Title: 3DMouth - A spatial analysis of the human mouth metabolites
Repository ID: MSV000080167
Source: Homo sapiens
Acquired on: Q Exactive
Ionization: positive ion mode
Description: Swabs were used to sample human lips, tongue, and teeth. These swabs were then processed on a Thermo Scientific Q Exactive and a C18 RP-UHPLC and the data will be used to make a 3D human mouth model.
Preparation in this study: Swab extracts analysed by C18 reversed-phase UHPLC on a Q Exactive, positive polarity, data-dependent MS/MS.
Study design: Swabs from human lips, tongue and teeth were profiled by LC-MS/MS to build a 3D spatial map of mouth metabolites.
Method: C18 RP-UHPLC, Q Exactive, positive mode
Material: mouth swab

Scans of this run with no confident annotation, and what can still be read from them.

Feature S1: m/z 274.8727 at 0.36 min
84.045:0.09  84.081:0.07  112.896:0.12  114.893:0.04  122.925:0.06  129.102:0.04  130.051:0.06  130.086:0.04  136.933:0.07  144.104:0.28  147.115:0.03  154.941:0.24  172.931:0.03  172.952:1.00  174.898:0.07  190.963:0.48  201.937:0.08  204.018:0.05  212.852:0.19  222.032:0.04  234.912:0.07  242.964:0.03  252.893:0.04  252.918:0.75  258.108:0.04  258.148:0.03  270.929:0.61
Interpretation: Reads as inorganic or metal-containing ion. This scan alone may not settle the call. (p = 0.75)

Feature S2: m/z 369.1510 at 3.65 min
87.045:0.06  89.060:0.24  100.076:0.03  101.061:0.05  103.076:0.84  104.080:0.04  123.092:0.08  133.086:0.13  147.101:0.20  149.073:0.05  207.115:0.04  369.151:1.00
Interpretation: Candidate ion formulas, none certain: C14H21N6O6+ (score 0.09, explains 74%). Fragments with one fitting formula: 123.092 C7H11N2+, 89.060 C4H9O2+. Often a marker: 89.060 (polyethylene glycol unit); isomers are possible.

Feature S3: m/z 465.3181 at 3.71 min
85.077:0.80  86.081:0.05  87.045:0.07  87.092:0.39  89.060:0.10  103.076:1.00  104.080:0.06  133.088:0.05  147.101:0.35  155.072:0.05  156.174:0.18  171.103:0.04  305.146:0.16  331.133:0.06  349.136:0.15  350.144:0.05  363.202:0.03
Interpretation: Fragments with one fitting formula: 156.174 C10H22N+, 89.060 C4H9O2+, 87.092 C4H11N2+, 85.077 C4H9N2+.

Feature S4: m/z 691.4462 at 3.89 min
87.045:0.12  87.081:0.17[C5H11O+]  89.060:0.90[C4H9O2+]  90.064:0.03  103.077:1.00  117.091:0.16[C6H13O2+]  131.108:0.30  132.111:0.03  133.086:0.30  147.101:0.30[C7H15O3+]  175.135:0.10  177.115:0.09  193.100:0.09  219.080:0.13[C16H11O+]  367.143:0.04
Interpretation: Composition C32H67O15+; not identified further. This ion alone may not settle the call. (p = 0.91)

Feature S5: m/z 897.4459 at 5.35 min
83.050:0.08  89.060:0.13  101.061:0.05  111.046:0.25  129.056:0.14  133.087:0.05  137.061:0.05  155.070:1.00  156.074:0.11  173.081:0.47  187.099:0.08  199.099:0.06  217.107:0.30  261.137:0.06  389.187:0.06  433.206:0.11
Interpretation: Fragments with one fitting formula: 137.061 C8H9O2+, 89.060 C4H9O2+.

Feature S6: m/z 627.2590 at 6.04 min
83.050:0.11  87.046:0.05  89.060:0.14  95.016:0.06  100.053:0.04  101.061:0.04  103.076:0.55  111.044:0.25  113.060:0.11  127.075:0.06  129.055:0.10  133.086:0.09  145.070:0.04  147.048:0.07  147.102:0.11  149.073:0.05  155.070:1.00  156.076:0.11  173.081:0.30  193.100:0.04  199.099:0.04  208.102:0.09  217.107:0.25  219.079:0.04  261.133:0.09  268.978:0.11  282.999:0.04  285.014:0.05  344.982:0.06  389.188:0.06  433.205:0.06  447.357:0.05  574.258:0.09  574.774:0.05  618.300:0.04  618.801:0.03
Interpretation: Fragments with one fitting formula: 89.060 C4H9O2+, 83.050 C5H7O+.
